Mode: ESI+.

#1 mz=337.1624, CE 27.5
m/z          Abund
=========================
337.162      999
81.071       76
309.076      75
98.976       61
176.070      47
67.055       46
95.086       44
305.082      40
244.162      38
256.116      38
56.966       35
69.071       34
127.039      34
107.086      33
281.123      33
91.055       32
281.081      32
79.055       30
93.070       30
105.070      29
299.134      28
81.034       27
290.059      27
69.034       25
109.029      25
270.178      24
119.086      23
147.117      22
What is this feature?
Likely formula C16H26O6 ([M+Na]+, ion C16H26NaO6+).
Fragment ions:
337.162 precursor
147.117 C11H15+ (loss of C5H11NaO6)
127.039 C6H7O3+
119.086 C9H11+
109.029 C6H5O2+
107.086 C8H11+
105.070 C8H9+
95.086 C7H11+
93.070 C7H9+
91.055 C7H7+
81.071 C6H9+
81.034 C5H5O+
79.055 C6H7+
69.071 C5H9+
69.034 C4H5O+
67.055 C5H7+

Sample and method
Source given for the study: Erythrina variegata
Instrument: Q Exactive
Dataset: Reference metabolome of Erythrina variegata, several tissues, redundant spectra removed
